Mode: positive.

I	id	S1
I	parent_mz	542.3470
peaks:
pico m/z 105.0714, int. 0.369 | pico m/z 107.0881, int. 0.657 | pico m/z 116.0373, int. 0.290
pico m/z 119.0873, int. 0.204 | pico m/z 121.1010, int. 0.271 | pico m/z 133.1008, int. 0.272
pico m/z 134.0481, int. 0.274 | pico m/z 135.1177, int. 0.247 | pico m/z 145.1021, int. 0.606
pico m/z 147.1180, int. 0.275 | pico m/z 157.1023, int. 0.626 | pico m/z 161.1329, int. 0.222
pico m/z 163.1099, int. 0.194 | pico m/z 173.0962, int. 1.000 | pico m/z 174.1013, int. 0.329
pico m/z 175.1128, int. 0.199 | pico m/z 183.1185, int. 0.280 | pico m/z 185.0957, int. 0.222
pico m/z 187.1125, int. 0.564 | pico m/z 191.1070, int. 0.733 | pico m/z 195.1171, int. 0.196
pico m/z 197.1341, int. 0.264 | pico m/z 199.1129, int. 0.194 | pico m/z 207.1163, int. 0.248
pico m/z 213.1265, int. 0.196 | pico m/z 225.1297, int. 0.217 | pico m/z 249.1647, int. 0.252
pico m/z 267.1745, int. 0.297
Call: Ion formula probably C32H48NO6+. A better scan would help confirm this. RT = 6.6 min.
Peaks: 267.1745: C19H23O+ | 249.1647: C19H21+ | 213.1265: C15H17O+ | 207.1163: C16H15+ | 199.1129: C14H15O+ | 195.1171: C15H15+ | 191.1070: C12H15O2+ | 187.1125: C13H15O+ | 185.0957: C13H13O+ | 175.1128: C12H15O+ | 173.0962: C12H13O+ | 161.1329: C12H17+ | 157.1023: C12H13+ | 145.1021: C11H13+ | 135.1177: C10H15+ | 133.1008: C10H13+ | 121.1010: C9H13+

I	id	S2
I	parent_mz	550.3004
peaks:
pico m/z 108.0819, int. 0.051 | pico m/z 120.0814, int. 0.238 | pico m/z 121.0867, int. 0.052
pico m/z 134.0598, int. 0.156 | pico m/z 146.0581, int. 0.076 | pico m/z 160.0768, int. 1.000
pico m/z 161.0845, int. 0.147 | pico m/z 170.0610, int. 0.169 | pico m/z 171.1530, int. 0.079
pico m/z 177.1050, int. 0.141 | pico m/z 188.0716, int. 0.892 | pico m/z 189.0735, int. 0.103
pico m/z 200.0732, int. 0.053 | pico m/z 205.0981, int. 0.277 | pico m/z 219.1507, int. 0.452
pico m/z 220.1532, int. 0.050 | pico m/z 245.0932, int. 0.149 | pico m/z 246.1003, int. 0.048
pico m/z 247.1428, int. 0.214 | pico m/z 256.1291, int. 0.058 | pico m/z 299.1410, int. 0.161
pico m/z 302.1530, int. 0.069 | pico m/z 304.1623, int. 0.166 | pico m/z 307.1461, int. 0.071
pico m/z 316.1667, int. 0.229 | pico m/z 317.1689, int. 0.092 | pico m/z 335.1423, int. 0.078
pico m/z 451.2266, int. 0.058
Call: Ion C30H40N5O5+, likely [M+H]+ of C30H39N5O5; structure open. RT = 5.8 min.
Peaks: 316.1667: C17H22N3O3+ | 307.1461: C19H19N2O2+ | 304.1623: C11H22N5O5+ | 299.1410: C17H19N2O3+ | 256.1291: C11H18N3O4+ | 245.0932: C13H13N2O3+ | 219.1507: C13H19N2O+ | 205.0981: C11H13N2O2+ | 188.0716: C11H10NO2+ | 170.0610: C11H8NO+ | 161.0845: C10H11NO+• | 160.0768: C10H10NO+ | 134.0598: C8H8NO+ | 120.0814: C8H10N+ | 108.0819: C7H10N+

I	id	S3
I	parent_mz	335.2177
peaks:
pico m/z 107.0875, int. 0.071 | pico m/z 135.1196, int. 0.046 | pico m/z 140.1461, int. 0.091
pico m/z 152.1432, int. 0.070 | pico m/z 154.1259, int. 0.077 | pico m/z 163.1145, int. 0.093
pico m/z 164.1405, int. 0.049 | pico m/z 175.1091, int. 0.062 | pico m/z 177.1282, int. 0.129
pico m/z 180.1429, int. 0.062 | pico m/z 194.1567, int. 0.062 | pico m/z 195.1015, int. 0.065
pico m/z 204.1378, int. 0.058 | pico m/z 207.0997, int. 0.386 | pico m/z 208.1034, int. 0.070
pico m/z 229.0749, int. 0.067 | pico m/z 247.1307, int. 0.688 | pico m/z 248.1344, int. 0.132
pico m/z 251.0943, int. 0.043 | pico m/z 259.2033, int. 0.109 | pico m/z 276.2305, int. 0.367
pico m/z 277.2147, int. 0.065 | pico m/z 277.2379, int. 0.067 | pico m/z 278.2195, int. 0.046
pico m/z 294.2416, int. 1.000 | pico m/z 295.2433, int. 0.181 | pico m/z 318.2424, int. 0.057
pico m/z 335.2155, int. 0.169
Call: Ion formula C18H32NaO4+; adduct and structure open. RT = 6.2 min

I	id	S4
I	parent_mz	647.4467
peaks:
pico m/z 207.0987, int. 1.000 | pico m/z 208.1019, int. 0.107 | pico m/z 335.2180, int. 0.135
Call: Ion formula probably C36H64NaO8+. RT = 6.2 min.
Peaks: 335.2180: C18H32NaO4+ | 207.0987: C10H16NaO3+

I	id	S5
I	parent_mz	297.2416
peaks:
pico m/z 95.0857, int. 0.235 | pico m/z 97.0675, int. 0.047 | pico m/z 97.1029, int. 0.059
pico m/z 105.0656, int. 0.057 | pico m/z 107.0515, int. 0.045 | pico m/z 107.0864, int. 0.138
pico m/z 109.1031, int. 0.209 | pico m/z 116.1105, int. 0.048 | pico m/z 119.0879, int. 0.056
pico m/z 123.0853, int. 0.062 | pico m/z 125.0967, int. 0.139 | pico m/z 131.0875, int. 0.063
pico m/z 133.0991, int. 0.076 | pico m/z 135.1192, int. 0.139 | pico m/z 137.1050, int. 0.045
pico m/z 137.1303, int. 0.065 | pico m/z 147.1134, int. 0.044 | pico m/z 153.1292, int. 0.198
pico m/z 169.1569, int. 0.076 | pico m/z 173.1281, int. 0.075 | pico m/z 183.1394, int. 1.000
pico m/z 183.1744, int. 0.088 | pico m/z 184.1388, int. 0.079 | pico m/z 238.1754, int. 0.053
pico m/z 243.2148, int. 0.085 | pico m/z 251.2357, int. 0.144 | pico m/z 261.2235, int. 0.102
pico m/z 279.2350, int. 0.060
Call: Ion formula C18H33O3+; adduct and structure open. A better scan would help confirm this. RT = 6.5 min

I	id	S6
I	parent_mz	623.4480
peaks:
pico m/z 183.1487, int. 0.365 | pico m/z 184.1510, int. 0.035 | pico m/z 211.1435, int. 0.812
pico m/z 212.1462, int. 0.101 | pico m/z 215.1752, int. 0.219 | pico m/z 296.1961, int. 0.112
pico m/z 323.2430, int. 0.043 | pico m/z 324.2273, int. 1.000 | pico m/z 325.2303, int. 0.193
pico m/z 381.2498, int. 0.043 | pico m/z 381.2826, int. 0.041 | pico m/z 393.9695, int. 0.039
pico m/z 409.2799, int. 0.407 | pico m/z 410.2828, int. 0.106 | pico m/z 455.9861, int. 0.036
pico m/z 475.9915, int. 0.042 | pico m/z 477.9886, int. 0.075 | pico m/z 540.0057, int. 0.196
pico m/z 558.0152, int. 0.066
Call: Ion C32H59N6O6+, likely [M+H]+ of C32H58N6O6; structure open. RT = 6.3 min.
Chance of each structure for C32H58N6O6 [M+H]+: CCC(C)C(NC(=O)C1CCCN1)C(=O)NC(CC(C)C)C(=O)NC(C)(C)C(=O)N1CCCC1C(=O)NC(CO)CC(C)C (20%) | none of these (80%)
Peaks: 409.2799: C21H37N4O4+ | 381.2826: C15H37N6O5+ | 381.2498: C19H33N4O4+ | 296.1961: C15H26N3O3+ | 215.1752: C11H23N2O2+ | 211.1435: C11H19N2O2+ | 183.1487: C10H19N2O+

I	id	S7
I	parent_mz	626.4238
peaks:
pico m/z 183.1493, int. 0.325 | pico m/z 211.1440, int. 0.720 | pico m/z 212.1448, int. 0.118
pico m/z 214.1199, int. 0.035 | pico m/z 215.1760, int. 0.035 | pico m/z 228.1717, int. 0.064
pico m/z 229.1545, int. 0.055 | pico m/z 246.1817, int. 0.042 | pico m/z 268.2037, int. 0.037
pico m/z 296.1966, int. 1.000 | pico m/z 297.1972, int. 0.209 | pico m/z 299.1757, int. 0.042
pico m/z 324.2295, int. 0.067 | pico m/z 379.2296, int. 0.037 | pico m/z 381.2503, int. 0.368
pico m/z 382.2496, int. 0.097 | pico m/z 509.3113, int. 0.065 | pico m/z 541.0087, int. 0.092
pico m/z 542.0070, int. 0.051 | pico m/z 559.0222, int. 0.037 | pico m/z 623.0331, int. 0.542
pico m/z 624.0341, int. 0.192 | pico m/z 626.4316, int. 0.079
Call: Ion formula probably C30H56N7O7+. RT = 6.6 min.
Chance of each structure for C30H55N7O7 [M+H]+: CC(C)CC(CO)NC(=O)C(CCC(N)=O)NC(=O)C(C)(C)NC(=O)C(C)(C)NC(=O)C(CC(C)C)NC(=O)C1CCCN1 (in silico) (10%) | none of these (90%)
Peaks: 626.4316: C30H56N7O7+ precursor | 381.2503: C19H33N4O4+ | 324.2295: C17H30N3O3+ | 299.1757: C18H23N2O2+ | 296.1966: C15H26N3O3+ | 246.1817: C11H24N3O3+ | 229.1545: C11H21N2O3+ | 228.1717: C11H22N3O2+ | 211.1440: C11H19N2O2+ | 183.1493: C10H19N2O+

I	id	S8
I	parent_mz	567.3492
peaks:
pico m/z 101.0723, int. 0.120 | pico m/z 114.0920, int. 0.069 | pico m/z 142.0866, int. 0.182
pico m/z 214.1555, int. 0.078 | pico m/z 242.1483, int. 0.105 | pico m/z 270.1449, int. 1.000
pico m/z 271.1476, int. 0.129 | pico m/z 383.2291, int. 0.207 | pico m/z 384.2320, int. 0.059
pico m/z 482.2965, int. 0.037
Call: Fragments with one fitting formula: 142.0866 C7H12NO2+, 114.0920 C6H12NO+. RT = 6.4 min

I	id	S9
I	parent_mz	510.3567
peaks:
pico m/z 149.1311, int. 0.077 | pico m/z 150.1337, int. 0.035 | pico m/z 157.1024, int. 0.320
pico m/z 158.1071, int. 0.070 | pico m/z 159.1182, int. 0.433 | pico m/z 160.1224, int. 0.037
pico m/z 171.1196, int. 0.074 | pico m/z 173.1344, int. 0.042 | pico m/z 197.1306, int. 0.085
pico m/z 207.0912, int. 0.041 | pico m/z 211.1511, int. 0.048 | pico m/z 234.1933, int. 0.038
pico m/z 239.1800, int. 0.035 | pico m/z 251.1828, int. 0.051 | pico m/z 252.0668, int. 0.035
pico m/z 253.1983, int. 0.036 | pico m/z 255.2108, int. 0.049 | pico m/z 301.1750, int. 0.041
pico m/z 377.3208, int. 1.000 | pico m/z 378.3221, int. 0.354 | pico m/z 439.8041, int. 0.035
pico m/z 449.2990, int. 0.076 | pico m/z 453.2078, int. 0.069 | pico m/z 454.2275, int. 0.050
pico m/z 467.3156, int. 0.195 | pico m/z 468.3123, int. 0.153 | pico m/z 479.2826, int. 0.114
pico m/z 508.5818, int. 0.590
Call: Ion formula probably C32H48NO4+. A better scan would help confirm this. RT = 6.8 min

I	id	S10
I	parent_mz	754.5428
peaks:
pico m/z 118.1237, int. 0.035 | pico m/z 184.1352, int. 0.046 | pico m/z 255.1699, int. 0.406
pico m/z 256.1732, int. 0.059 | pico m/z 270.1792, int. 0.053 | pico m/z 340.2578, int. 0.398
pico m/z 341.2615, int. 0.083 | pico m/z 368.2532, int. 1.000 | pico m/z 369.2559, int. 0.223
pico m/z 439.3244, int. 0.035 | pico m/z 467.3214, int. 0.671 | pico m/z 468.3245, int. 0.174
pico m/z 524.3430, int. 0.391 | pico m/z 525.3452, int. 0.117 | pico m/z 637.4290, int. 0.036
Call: Tentatively Hypocrin NPDG C, CCCCCCCC(=O)NC(C)(C)C(=O)NCC(=O)NC(CC(C)C)C(=O)NC(C)(C)C(=O)NCC(=O)NC(C(=O)NC(CO)CC(C)C)C(C)CC or a related isomer (C38H71N7O8, [M+H]+). RT = 6.0 min.
Peaks: 340.2578: C16H32N6O2+• | 255.1699: C13H23N2O3+

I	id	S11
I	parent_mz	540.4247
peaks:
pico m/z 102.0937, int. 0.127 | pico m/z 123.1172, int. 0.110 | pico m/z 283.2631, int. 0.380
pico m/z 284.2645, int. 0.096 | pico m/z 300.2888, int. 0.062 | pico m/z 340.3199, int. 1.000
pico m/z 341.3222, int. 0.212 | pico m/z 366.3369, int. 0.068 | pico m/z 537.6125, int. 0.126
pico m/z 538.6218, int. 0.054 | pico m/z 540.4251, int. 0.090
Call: Ion C31H58NO6+, likely [M+H]+ of C31H57NO6; structure open. Likely class: Fatty Acyls. RT = 6.8 min.
Chance of each structure for C31H57NO6 [M+H]+: CCCCCCCCCCCCCCCC(=O)OCCN1C(C)(C)CC(OC(=O)CCC(=O)O)CC1(C)C (in silico) (23%) | none of these (77%)
Peaks: 540.4251: C31H58NO6+ precursor | 366.3369: C23H44NO2+ (loss of C8H14O4) | 340.3199: C21H42NO2+ | 300.2888: C18H38NO2+ | 283.2631: C18H35O2+ | 123.1172: C9H15+

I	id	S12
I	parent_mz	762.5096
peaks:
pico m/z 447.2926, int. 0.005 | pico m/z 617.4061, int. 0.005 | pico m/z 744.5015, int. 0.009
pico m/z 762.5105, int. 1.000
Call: Ion C37H69N7NaO8+, likely [M+Na]+ of C37H69N7O8; structure open. This ion alone may not settle the call. RT = 5.8 min.
Peaks: 762.5105: C37H69N7NaO8+ precursor | 744.5015: C37H67N7NaO7+ (loss of H2O)

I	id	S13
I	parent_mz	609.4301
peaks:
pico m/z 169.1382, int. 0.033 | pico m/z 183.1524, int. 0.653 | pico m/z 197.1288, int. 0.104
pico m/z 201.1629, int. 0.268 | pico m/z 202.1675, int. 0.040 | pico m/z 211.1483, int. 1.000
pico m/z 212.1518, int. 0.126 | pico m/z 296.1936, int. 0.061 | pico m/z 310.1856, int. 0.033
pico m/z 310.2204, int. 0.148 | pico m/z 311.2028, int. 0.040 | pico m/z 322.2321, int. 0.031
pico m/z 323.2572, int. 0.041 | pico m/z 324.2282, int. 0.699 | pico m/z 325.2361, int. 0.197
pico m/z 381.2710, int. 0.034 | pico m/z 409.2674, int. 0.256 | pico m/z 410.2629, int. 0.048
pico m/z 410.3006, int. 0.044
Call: Ion C31H57N6O6+, likely [M+H]+ of C31H56N6O6; structure open. RT = 5.8 min.
Chance of each structure for C31H56N6O6 [M+H]+: CCC(C)C(NC(=O)C1CCCN1)C(=O)NC(CC(C)C)C(=O)NC(C)(C)C(=O)N1CCCC1C(=O)NC(CO)C(C)C (12%) | none of these (88%)
Peaks: 410.3006: C22H40N3O4+ (loss of C9H17N3O2) | 409.2674: C20H35N5O4+• | 324.2282: C17H30N3O3+ | 296.1936: C10H26N5O5+ | 211.1483: C16H19+ | 201.1629: C15H21+ | 197.1288: C10H17N2O2+

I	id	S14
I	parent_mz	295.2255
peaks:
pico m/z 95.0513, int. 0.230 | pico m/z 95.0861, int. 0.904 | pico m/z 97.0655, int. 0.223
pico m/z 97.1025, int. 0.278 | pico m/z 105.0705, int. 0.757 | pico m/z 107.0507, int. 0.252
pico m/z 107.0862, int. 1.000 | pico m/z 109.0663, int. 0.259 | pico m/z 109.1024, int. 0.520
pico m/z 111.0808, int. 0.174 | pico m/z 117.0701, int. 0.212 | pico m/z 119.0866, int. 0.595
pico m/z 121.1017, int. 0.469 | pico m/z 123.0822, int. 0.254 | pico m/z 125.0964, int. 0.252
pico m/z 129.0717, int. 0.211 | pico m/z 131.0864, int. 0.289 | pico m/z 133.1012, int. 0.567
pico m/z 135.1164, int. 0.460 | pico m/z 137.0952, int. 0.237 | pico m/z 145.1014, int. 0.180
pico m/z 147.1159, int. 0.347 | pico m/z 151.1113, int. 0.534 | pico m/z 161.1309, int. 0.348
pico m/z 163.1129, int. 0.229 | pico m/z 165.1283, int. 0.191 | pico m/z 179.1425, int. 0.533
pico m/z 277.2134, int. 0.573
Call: Ion formula probably C18H31O3+. RT = 6.2 min.
Peaks: 179.1425: C12H19O+ (loss of C6H12O2) | 165.1283: C11H17O+ (loss of C7H14O2) | 163.1129: C11H15O+ (loss of C7H16O2) | 151.1113: C10H15O+ (loss of C8H16O2) | 145.1014: C11H13+ (loss of C7H18O3) | 137.0952: C9H13O+ (loss of C9H18O2) | 135.1164: C10H15+ (loss of C8H16O3) | 133.1012: C10H13+ (loss of C8H18O3) | 131.0864: C10H11+ (loss of C8H20O3) | 125.0964: C8H13O+ (loss of C10H18O2) | 121.1017: C9H13+ (loss of C9H18O3) | 119.0866: C9H11+ (loss of C9H20O3) | 117.0701: C9H9+ (loss of C9H22O3) | 111.0808: C7H11O+ (loss of C11H20O2) | 107.0862: C8H11+ (loss of C10H20O3) | 105.0705: C8H9+ (loss of C10H22O3) | 97.0655: C6H9O+ (loss of C12H22O2) | 95.0861: C7H11+

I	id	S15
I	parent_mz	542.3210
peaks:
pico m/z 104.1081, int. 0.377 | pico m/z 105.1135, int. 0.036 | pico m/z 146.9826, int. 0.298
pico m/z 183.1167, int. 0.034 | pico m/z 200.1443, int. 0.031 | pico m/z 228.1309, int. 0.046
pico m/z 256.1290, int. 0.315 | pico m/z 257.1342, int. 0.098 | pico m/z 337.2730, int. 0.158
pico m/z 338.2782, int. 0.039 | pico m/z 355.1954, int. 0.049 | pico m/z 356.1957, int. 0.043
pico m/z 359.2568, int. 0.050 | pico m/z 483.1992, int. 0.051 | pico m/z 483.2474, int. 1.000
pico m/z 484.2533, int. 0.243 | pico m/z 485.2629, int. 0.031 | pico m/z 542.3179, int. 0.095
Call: Ion C26H50NNaO7P+, likely [M+Na]+ of C26H50NO7P; structure open. Likely class: Glycerophospholipids. RT = 5.8 min.
Peaks: 542.3179: C26H50NNaO7P+ precursor | 483.2474: C23H41NaO7P+ (loss of C3H9N) | 356.1957: C16H32NNaO4P+ (loss of C10H18O3) | 146.9826: C2H5NaO4P+

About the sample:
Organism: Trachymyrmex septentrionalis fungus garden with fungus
Acquired on: maXis
This injection: method: C18 reverse phase, ESI positive, maXis Q-TOF; material: fungus garden; extract: dichloromethane-methanol 2:1; strain: JKS1884
Title: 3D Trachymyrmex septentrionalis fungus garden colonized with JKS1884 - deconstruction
